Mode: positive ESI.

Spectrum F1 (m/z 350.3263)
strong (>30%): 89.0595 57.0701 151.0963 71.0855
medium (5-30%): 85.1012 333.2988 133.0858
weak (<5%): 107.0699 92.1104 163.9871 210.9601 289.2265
[M+NH4]+ of C19H40O4; a weak lead is 2-[2-(2-tridecoxyethoxy)ethoxy]ethanol, CCCCCCCCCCCCCOCCOCCOCCO or something close to it. Class: Organooxygen compounds. CE 27.5.
Assigned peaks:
57.0701 C4H9+
71.0855 C5H11+
85.1012 C6H13+
107.0699 C4H11O3+
151.0963 C6H15O4+ (loss of C13H29N)
333.2988 C19H41O4+ (loss of NH3)
Candidates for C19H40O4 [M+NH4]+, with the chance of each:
2-[2-(2-tridecoxyethoxy)ethoxy]ethanol, CCCCCCCCCCCCCOCCOCCOCCO 0.58
2-[2-[2-(11-methyldodecoxy)ethoxy]ethoxy]ethanol, CC(C)CCCCCCCCCCOCCOCCOCCO 0.07
other 0.35

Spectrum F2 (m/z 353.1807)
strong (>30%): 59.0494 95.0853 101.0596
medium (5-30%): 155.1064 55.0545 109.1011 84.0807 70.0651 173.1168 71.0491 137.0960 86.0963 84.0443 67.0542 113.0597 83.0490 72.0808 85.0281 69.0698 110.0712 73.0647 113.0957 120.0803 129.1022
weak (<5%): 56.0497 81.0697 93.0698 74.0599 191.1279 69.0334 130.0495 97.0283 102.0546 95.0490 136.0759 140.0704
Losses from the precursor: C6H12O6 to 173.1168. Low-mass fragments fit 173.1168 C9H17O3+, 155.1064 C9H15O2+, 137.0960 C9H13O+, 129.1022 C6H13N2O+, 120.0803 C8H10N+, 113.0957 C7H13O+, 113.0597 C6H9O2+, 110.0712 C5H8N3+, 109.1011 C8H13+, 101.0596 C5H9O2+, 95.0853 C7H11+, 86.0963 C5H12N+, 85.0281 C4H5O2+, 84.0807 C5H10N+, 84.0443 C4H6NO+, 83.0490 C5H7O+, 73.0647 C4H9O+, 72.0808 C4H10N+, 71.0491 C4H7O+, 70.0651 C4H8N+, 69.0698 C5H9+, 67.0542 C5H7+, 59.0494 C3H7O+, 55.0545 C4H7+. CE 27.5.

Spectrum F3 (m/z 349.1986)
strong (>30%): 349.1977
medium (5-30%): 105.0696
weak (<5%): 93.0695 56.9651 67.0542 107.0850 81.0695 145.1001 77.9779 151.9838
Low-mass fragments fit 107.0850 C8H11+, 105.0696 C8H9+, 93.0695 C7H9+, 81.0695 C6H9+, 67.0542 C5H7+. CE 27.5.

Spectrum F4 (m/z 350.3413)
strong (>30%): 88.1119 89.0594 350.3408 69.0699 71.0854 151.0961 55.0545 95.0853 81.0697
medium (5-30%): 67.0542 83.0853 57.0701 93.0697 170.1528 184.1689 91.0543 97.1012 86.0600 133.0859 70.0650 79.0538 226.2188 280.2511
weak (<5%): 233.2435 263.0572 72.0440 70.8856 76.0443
[M+H]+ of C23H43NO; probably amylamine-C18:2, CCCCCC=CCC=CCCCCCCCC(=O)NCCCCC or a near isomer. Class: Fatty Acyls. CE 27.5.
Assigned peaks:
55.0545 C4H7+
57.0701 C4H9+
67.0542 C5H7+
69.0699 C5H9+
70.0650 C4H8N+
71.0854 C5H11+
72.0440 C3H6NO+
79.0538 C6H7+
81.0697 C6H9+
83.0853 C6H11+
86.0600 C4H8NO+
88.1119 C5H14N+
91.0543 C7H7+
93.0697 C7H9+
95.0853 C7H11+
97.1012 C7H13+
170.1528 C10H20NO+ (loss of C13H24)
184.1689 C11H22NO+ (loss of C12H22)
350.3408 C23H44NO+ (precursor)
Candidates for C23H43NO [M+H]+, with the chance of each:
amylamine-C18:2, CCCCCC=CCC=CCCCCCCCC(=O)NCCCCC 0.34
other 0.66

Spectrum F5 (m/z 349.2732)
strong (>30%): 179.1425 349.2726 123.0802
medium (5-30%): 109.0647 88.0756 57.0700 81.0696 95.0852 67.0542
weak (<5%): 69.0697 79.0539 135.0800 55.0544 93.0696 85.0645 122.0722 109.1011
[M+H]+ of C22H36O3; a weak lead is 12,15-Epoxy-13,14-dimethyleicosa-10,12,14-trienoic acid, CCCCCc1oc(C=CCCCCCCCCC(=O)O)c(C)c1C or something close to it. Class: Fatty Acyls. CE 27.5.
Assigned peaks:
57.0700 C4H9+
67.0542 C5H7+
81.0696 C6H9+
95.0852 C7H11+
109.0647 C7H9O+
123.0802 C8H11O+
179.1425 C12H19O+ (loss of C10H18O2)
349.2726 C22H37O3+ (precursor)
Candidates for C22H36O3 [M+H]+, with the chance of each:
12,15-Epoxy-13,14-dimethyleicosa-10,12,14-trienoic acid, CCCCCc1oc(C=CCCCCCCCCC(=O)O)c(C)c1C 0.54
other 0.46

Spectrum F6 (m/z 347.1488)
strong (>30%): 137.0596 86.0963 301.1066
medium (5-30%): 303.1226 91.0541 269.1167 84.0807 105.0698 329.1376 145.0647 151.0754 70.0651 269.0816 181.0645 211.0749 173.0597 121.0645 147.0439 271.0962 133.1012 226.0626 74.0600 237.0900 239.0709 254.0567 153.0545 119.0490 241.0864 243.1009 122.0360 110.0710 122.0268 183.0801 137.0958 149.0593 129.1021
Formula candidates: C12H23N6O4S+ 0.39. Losses from the precursor: H2O to 329.1376, C2H6O to 301.1066. Low-mass fragments fit 153.0545 C8H9O3+, 151.0754 C9H11O2+, 137.0958 C9H13O+, 133.1012 C10H13+, 129.1021 C6H13N2O+, 121.0645 C8H9O+, 110.0710 C5H8N3+, 105.0698 C8H9+, 91.0541 C7H7+, 86.0963 C5H12N+, 84.0807 C5H10N+, 74.0600 C3H8NO+, 70.0651 C4H8N+. CE 27.5.

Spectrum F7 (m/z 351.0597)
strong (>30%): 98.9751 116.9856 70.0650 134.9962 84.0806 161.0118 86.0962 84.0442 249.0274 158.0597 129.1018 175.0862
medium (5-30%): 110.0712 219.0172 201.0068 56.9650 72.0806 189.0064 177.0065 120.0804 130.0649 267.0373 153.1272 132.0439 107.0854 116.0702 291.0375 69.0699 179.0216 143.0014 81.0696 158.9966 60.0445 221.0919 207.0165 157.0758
Losses from the precursor: C2H4O2 to 291.0375, C5H8O4 to 219.0172, C6H10O5 to 189.0064. Low-mass fragments fit 157.0758 C10H9N2+, 130.0649 C9H8N+, 129.1018 C6H13N2O+, 120.0804 C8H10N+, 116.0702 C5H10NO2+, 110.0712 C5H8N3+, 107.0854 C8H11+, 86.0962 C5H12N+, 84.0806 C5H10N+, 84.0442 C4H6NO+, 81.0696 C6H9+, 72.0806 C4H10N+, 70.0650 C4H8N+, 69.0699 C5H9+, 60.0445 C2H6NO+. CE 27.5.

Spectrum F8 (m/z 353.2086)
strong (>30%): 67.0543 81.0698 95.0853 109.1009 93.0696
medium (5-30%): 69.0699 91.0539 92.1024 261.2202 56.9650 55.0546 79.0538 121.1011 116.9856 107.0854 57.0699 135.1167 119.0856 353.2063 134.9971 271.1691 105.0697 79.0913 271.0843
Best ion formula, uncertain: C23H29O3+. CE 27.5.
Assigned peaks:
55.0546 C4H7+
57.0699 C4H9+
67.0543 C5H7+
69.0699 C5H9+
79.0538 C6H7+
81.0698 C6H9+
91.0539 C7H7+
93.0696 C7H9+
95.0853 C7H11+
105.0697 C8H9+
107.0854 C8H11+
109.1009 C8H13+
119.0856 C9H11+
121.1011 C9H13+
135.1167 C10H15+
271.1691 C18H23O2+ (loss of C5H6O)
353.2063 C23H29O3+ (precursor)

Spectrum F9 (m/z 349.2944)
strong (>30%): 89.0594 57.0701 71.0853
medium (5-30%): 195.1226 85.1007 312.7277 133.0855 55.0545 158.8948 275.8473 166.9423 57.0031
[M+H]+ of C19H40O5; probably 2-[2-[2-(2-undecoxyethoxy)ethoxy]ethoxy]ethanol, CCCCCCCCCCCOCCOCCOCCOCCO or a near isomer. Class: Organooxygen compounds. CE 27.5.
Assigned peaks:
55.0545 C4H7+
57.0701 C4H9+
71.0853 C5H11+
85.1007 C6H13+
195.1226 C8H19O5+ (loss of C11H22)
Candidates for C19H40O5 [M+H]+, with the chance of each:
2-[2-[2-(2-undecoxyethoxy)ethoxy]ethoxy]ethanol, CCCCCCCCCCCOCCOCCOCCOCCO 0.70
other 0.30

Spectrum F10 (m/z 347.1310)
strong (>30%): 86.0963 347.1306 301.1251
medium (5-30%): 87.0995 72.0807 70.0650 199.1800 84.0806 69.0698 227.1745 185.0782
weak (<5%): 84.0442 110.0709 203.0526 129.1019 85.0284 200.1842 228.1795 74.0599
Losses from the precursor: CH2O2 to 301.1251. Low-mass fragments fit 86.0963 C5H12N+, 84.0806 C5H10N+, 72.0807 C4H10N+, 70.0650 C4H8N+, 69.0698 C5H9+. CE 27.5.

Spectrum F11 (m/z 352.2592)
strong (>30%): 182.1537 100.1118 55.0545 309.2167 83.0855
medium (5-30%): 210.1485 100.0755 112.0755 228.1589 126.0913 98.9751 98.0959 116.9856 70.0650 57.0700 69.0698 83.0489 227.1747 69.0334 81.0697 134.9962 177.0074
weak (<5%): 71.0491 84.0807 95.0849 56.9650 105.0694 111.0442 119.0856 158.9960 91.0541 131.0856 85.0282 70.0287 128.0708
Ion C19H34N3O3+, likely [M+H]+ of C19H33N3O3; structure open. CE 27.5.
Assigned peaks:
55.0545 C4H7+
57.0700 C4H9+
69.0334 C4H5O+
69.0698 C5H9+
70.0650 C4H8N+
81.0697 C6H9+
83.0489 C5H7O+
83.0855 C6H11+
98.0959 C6H12N+
100.0755 C5H10NO+
100.1118 C6H14N+
112.0755 C6H10NO+
126.0913 C7H12NO+
182.1537 C11H20NO+ (loss of C8H14N2O2)
210.1485 C12H20NO2+ (loss of C7H14N2O)
227.1747 C12H23N2O2+ (loss of C7H11NO)
228.1589 C12H22NO3+ (loss of C7H12N2)
309.2167 C17H29N2O3+ (loss of C2H5N)

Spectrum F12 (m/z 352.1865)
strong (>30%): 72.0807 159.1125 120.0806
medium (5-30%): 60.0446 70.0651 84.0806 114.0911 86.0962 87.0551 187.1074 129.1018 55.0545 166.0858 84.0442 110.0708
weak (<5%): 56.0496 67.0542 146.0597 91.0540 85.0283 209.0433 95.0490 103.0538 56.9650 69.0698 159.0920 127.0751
[M+H]+ of C17H25N3O5; a weak lead is Val-Ser-Phe, CC(C)C(N)C(=O)NC(CO)C(=O)NC(Cc1ccccc1)C(=O)O or something close to it. CE 27.5.
Assigned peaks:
55.0545 C4H7+
56.0496 C3H6N+
60.0446 C2H6NO+
70.0651 C4H8N+
72.0807 C4H10N+
84.0442 C4H6NO+
84.0806 C5H10N+
86.0962 C5H12N+
87.0551 C3H7N2O+
110.0708 C5H8N3+
114.0911 C6H12NO+
120.0806 C8H10N+
129.1018 C6H13N2O+
159.1125 C7H15N2O2+ (loss of C10H11NO3)
166.0858 C9H12NO2+ (loss of C8H14N2O3)
187.1074 C8H15N2O3+ (loss of C9H11NO2)
Candidates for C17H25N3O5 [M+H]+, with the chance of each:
Val-Ser-Phe, CC(C)C(N)C(=O)NC(CO)C(=O)NC(Cc1ccccc1)C(=O)O 0.66
Ser-Val-Phe, CC(C)C(NC(=O)C(N)CO)C(=O)NC(Cc1ccccc1)C(=O)O 0.04
other 0.30

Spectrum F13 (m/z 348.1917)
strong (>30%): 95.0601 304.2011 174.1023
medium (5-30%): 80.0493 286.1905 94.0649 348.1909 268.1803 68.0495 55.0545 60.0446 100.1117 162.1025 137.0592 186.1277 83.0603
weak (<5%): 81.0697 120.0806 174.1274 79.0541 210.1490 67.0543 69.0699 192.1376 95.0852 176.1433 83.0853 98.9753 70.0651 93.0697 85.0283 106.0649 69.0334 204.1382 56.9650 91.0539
Best ion formula, uncertain: C18H26N3O4+. CE 27.5.
Assigned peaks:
55.0545 C4H7+
60.0446 C2H6NO+
68.0495 C4H6N+
79.0541 C6H7+
80.0493 C5H6N+
81.0697 C6H9+
83.0603 C4H7N2+
94.0649 C6H8N+
95.0601 C5H7N2+
100.1117 C6H14N+
120.0806 C8H10N+
137.0592 C8H9O2+
162.1025 C9H12N3+ (loss of C9H14O4)
174.1023 C10H12N3+ (loss of C8H14O4)
174.1274 C12H16N+ (loss of C6H10N2O4)
186.1277 C13H16N+ (loss of C5H10N2O4)
210.1490 C12H20NO2+ (loss of C6H6N2O2)
268.1803 C17H22N3+ (loss of CH4O4)
286.1905 C17H24N3O+ (loss of CH2O3)
304.2011 C17H26N3O2+ (loss of CO2)
348.1909 C18H26N3O4+ (precursor)

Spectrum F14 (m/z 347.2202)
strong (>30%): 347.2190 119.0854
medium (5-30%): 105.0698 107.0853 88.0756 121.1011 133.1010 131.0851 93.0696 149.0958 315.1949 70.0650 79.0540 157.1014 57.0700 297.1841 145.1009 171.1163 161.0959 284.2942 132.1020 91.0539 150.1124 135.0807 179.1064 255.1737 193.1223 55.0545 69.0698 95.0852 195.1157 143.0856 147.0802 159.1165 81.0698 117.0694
Low-mass fragments fit 171.1163 C13H15+, 159.1165 C12H15+, 157.1014 C12H13+, 149.0958 C10H13O+, 145.1009 C11H13+, 143.0856 C11H11+, 135.0807 C9H11O+, 133.1010 C10H13+, 132.1020 C6H14NO2+, 131.0851 C10H11+, 121.1011 C9H13+, 119.0854 C9H11+, 117.0694 C9H9+, 107.0853 C8H11+, 105.0698 C8H9+, 95.0852 C7H11+, 93.0696 C7H9+, 91.0539 C7H7+, 88.0756 C4H10NO+, 81.0698 C6H9+, 79.0540 C6H7+, 70.0650 C4H8N+, 69.0698 C5H9+, 57.0700 C4H9+, 55.0545 C4H7+. CE 27.5.

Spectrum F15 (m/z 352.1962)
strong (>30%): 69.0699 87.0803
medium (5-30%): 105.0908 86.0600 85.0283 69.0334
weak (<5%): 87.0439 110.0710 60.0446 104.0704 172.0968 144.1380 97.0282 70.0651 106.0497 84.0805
Best ion formula, uncertain: C15H30NO8+. CE 27.5.
Assigned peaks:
69.0334 C4H5O+
69.0699 C5H9+
85.0283 C4H5O2+
86.0600 C4H8NO+
87.0803 C5H11O+
105.0908 C5H13O2+

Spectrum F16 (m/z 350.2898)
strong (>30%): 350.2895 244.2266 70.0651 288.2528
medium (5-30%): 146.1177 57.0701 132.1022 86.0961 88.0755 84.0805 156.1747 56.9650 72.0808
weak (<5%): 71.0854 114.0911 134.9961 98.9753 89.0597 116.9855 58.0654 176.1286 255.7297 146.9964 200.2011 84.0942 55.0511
Ion C18H40NO5+, likely [M+H]+ of C18H39NO5; structure open. CE 27.5.
Assigned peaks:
57.0701 C4H9+
70.0651 C4H8N+
71.0854 C5H11+
72.0808 C4H10N+
84.0805 C5H10N+
86.0961 C5H12N+
88.0755 C4H10NO+
114.0911 C6H12NO+
132.1022 C6H14NO2+
146.1177 C7H16NO2+
156.1747 C10H22N+ (loss of C8H18O5)
244.2266 C14H30NO2+ (loss of C4H10O3)
288.2528 C16H34NO3+ (loss of C2H6O2)
350.2895 C18H40NO5+ (precursor)
Candidates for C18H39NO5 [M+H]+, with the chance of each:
CCCCCCCCN(CCOCCO)CCOCCOCCO (in silico) 0.13
other 0.87

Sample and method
Study organism: Manihot esculenta
Mass spectrometer: Q Exactive
Project: Reference metabolome of Manihot esculenta, several tissues, redundant spectra removed
